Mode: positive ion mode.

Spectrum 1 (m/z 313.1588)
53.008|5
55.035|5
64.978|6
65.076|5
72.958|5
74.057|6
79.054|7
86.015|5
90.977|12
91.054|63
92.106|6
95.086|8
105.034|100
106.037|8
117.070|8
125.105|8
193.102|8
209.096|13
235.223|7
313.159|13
C23H21O+; most likely C23H20O as [M+H]+. No structure assigned. tR 6.0 min.
Structure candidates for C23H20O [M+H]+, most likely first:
  33% 1,3,5-triphenylpent-2-en-1-one, O=C(C=C(CCc1ccccc1)c1ccccc1)c1ccccc1
  8% 2-benzyl-1,4-diphenylbut-3-en-1-one, O=C(c1ccccc1)C(C=Cc1ccccc1)Cc1ccccc1
  3% [(2R,3R)-2,3-diphenylcyclobutyl]-phenylmethanone, O=C(c1ccccc1)C1CC(c2ccccc2)C1c1ccccc1
  56% other
Annotated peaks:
  313.159 C23H21O+ (precursor)
  209.096 C15H13O+
  193.102 C15H13+
  117.070 C9H9+
  105.034 C7H5O+
  95.086 C7H11+
  91.054 C7H7+
  79.054 C6H7+

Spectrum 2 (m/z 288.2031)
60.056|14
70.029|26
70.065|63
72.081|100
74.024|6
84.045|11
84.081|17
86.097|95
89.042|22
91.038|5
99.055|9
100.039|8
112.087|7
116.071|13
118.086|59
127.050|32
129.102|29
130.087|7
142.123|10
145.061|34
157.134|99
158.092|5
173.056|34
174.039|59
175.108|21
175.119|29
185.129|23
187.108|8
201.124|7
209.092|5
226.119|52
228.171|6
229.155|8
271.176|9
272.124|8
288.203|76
C12H26N5O3+; most likely C12H25N5O3 as [M+H]+. No structure assigned. Class: Carboxylic acids and derivatives. tR 0.4 min.
Annotated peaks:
  288.203 C12H26N5O3+ (precursor)
  271.176 C12H23N4O3+
  229.155 C11H21N2O3+
  228.171 C11H22N3O2+
  201.124 C9H17N2O3+
  187.108 C8H15N2O3+
  185.129 C9H17N2O2+
  175.119 C6H15N4O2+
  175.108 C7H15N2O3+
  158.092 C6H12N3O2+
  157.134 C8H17N2O+
  145.061 C5H9N2O3+
  142.123 C8H16NO+
  130.087 C6H12NO2+
  129.102 C6H13N2O+
  127.050 C5H7N2O2+
  118.086 C5H12NO2+
  116.071 C5H10NO2+
  112.087 C5H10N3+
  100.039 C4H6NO2+
  99.055 C4H7N2O+
  86.097 C5H12N+
  84.081 C5H10N+
  84.045 C4H6NO+
  74.024 C2H4NO2+
  72.081 C4H10N+
  70.065 C4H8N+
  70.029 C3H4NO+

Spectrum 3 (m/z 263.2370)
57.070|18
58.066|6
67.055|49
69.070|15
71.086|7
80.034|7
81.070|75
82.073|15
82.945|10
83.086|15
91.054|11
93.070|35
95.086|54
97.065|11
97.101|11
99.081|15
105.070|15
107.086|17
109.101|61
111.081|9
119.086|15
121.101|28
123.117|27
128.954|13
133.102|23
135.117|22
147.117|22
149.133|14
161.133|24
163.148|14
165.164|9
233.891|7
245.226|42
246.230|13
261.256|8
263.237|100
Composition C18H31O+; not identified further. Class: Fatty Acyls. tR 6.7 min.
Annotated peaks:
  263.237 C18H31O+ (precursor)
  245.226 C18H29+
  165.164 C12H21+
  163.148 C12H19+
  161.133 C12H17+
  149.133 C11H17+
  147.117 C11H15+
  135.117 C10H15+
  133.102 C10H13+
  123.117 C9H15+
  121.101 C9H13+
  119.086 C9H11+
  111.081 C7H11O+
  109.101 C8H13+
  107.086 C8H11+
  105.070 C8H9+
  99.081 C6H11O+
  97.101 C7H13+
  97.065 C6H9O+
  95.086 C7H11+
  93.070 C7H9+
  91.054 C7H7+
  83.086 C6H11+
  81.070 C6H9+
  71.086 C5H11+
  69.070 C5H9+
  67.055 C5H7+
  57.070 C4H9+

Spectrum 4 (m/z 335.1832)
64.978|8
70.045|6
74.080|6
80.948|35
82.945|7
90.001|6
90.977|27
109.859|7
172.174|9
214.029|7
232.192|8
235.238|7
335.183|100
Composition C17H28NaO5+; not identified further. This ion alone may not settle the call. tR 4.4 min.

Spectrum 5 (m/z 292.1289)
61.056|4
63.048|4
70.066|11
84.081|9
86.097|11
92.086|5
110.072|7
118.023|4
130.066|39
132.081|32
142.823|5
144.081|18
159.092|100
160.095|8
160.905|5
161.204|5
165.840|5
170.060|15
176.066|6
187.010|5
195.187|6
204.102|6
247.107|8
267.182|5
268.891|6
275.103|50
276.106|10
Likely Trp-Ser, NC(Cc1c[nH]c2ccccc12)C(=O)NC(CO)C(=O)O or a close isomer (C14H17N3O4, [M+H]+). Class: Carboxylic acids and derivatives. tR 0.7 min.
Structure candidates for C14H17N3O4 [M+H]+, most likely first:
  73% Trp-Ser, NC(Cc1c[nH]c2ccccc12)C(=O)NC(CO)C(=O)O
  27% other
Annotated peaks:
  275.103 C14H15N2O4+
  247.107 C13H15N2O3+
  204.102 C12H14NO2+
  170.060 C11H8NO+
  159.092 C10H11N2+
  144.081 C10H10N+
  132.081 C9H10N+
  130.066 C9H8N+
  110.072 C5H8N3+
  86.097 C5H12N+
  84.081 C5H10N+
  70.066 C4H8N+

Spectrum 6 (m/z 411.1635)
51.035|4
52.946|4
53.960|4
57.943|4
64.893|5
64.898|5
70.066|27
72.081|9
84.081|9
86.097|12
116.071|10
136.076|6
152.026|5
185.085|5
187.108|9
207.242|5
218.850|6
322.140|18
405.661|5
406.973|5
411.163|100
Low-mass fragments fit 136.076 C8H10NO+, 116.071 C5H10NO2+, 86.097 C5H12N+, 84.081 C5H10N+, 72.081 C4H10N+, 70.066 C4H8N+. Formula: undetermined. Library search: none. tR 2.4 min.

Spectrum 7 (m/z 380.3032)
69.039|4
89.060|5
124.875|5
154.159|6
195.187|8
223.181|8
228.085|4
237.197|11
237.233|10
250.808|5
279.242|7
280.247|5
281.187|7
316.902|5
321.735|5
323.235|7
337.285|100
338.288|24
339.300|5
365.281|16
Low-mass fragments fit 154.159 C10H20N+, 89.060 C4H9O2+. Formula: undetermined. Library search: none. tR 7.7 min.

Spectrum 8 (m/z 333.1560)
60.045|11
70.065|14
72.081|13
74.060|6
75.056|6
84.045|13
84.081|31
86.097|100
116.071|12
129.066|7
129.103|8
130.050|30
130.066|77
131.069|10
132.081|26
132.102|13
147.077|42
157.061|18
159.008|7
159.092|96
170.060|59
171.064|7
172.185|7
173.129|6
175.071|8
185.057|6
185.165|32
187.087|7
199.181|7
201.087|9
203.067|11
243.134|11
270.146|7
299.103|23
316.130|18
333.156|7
Tentatively tryptophylglutamine, NC(=O)CCC(NC(=O)C(N)Cc1c[nH]c2ccccc12)C(=O)O or a related isomer (C16H20N4O4, [M+H]+). Class: Carboxylic acids and derivatives. tR 0.7 min.
Structure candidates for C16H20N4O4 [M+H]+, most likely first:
  52% tryptophylglutamine, NC(=O)CCC(NC(=O)C(N)Cc1c[nH]c2ccccc12)C(=O)O
  3% Tryptophyl-Gamma-glutamate, NC(CCC(=O)NC(=O)C(N)Cc1c[nH]c2ccccc12)C(=O)O
  45% other
Annotated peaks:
  333.156 C16H21N4O4+ (precursor)
  316.130 C16H18N3O4+
  201.087 C8H13N2O4+
  187.087 C11H11N2O+
  185.057 C7H9N2O4+
  175.071 C6H11N2O4+
  173.129 C8H17N2O2+
  170.060 C11H8NO+
  159.092 C10H11N2+
  157.061 C6H9N2O3+
  147.077 C5H11N2O3+
  132.102 C6H14NO2+
  132.081 C9H10N+
  130.066 C9H8N+
  130.050 C5H8NO3+
  129.103 C6H13N2O+
  129.066 C5H9N2O2+
  116.071 C5H10NO2+
  86.097 C5H12N+
  84.081 C5H10N+
  84.045 C4H6NO+
  75.056 C2H7N2O+
  74.060 C3H8NO+
  72.081 C4H10N+
  70.065 C4H8N+
  60.045 C2H6NO+

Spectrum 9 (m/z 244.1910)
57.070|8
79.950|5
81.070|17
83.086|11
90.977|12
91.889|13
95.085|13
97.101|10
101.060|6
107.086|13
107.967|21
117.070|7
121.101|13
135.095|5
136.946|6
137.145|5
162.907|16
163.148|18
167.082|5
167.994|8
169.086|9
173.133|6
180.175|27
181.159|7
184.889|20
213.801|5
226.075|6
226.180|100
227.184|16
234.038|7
Tentatively N-Undecanoylglycine, CCCCCCCCCCC(=O)NCC(=O)O or a related isomer (C13H25NO3, [M+H]+). tR 6.5 min.
Structure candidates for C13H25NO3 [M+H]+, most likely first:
  52% N-Undecanoylglycine, CCCCCCCCCCC(=O)NCC(=O)O
  48% other
Annotated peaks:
  226.180 C13H24NO2+
  181.159 C12H21O+
  180.175 C12H22N+
  173.133 C13H17+
  163.148 C12H19+
  121.101 C9H13+
  117.070 C9H9+
  107.086 C8H11+
  101.060 C5H9O2+
  97.101 C7H13+
  95.085 C7H11+
  83.086 C6H11+
  81.070 C6H9+
  57.070 C4H9+

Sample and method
Species: Mus musculus
Instrument: Q Exactive
Material: feces
Treatment: mono-colonized with Fusobacterium mortiforum
Data set: Mono-Colonized GF Reporter Mice
Tags: Germ-free, Mouse
